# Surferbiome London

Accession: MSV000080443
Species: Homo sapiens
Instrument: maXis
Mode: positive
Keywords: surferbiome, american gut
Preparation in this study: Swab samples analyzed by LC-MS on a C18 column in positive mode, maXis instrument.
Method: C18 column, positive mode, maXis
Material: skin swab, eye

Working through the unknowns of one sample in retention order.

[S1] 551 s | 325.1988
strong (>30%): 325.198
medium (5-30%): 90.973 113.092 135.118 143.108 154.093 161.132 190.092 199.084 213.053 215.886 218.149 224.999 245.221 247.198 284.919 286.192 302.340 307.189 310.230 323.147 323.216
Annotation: Ion formula probably C16H30NaO5+. This scan alone may not settle the call.

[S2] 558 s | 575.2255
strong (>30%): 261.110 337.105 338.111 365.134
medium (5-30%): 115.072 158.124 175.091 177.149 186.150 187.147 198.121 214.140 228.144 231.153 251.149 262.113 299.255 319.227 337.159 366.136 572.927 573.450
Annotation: Ion formula probably C31H36NaO9+. This scan alone may not settle the call. Estimated probability 0.61.
Peak formulas, by exact mass: 177.149 C9H21O3+; 187.147 C14H19+; 251.149 C11H23O6+; 319.227 C20H31O3+; 365.134 C20H22NaO5+

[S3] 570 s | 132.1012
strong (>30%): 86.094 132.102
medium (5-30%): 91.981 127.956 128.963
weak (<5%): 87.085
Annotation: Ion formula C6H14NO2+; adduct and structure open. This scan alone may not settle the call.

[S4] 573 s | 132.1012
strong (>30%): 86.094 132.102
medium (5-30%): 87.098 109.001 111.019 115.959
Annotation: Ion formula C6H14NO2+; adduct and structure open. This scan alone may not settle the call.

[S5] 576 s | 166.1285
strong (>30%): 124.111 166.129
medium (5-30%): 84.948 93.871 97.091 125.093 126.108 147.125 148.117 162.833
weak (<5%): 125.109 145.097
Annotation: Mass differences fit H2O to 148.117.

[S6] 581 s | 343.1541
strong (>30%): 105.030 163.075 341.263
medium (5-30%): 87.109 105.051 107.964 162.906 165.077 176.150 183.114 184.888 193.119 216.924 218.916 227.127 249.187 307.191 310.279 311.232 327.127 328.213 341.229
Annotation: [M+H]+ of C20H22O5; a weak lead is Di(propylene glycol) dibenzoate, CC(COCC(C)OC(=O)c1ccccc1)OC(=O)c1ccccc1 or something close to it. Some main peaks are unassigned, so the spectrum may be mixed.

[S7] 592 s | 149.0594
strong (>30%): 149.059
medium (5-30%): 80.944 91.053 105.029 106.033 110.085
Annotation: Ion C9H9O2+, likely [M+H]+ of C9H8O2; structure open.

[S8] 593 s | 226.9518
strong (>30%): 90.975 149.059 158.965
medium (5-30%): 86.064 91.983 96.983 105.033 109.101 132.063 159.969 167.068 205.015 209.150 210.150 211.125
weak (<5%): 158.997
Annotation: Reads as salt cluster ion (C3HO4F3Na3+). This scan alone may not settle the call. Estimated probability 0.95.

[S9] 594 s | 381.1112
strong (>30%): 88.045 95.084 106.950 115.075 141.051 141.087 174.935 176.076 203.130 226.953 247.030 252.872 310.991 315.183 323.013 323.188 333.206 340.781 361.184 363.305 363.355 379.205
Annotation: Low-mass fragments fit 115.075 C6H11O2+.

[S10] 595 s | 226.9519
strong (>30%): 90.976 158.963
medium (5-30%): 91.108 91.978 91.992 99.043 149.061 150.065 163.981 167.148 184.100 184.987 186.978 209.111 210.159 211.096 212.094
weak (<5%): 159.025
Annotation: Reads as salt cluster ion (C3HO4F3Na3+). This scan alone may not settle the call. Estimated probability 0.95.

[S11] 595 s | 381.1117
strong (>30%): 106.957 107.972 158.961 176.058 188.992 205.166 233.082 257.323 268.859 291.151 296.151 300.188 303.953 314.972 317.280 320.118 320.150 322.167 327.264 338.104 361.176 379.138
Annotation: Mass differences fit HNCO to 338.104.

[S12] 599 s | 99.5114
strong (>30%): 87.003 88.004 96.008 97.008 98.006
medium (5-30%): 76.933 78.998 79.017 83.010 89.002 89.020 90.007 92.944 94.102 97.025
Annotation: Unassigned.
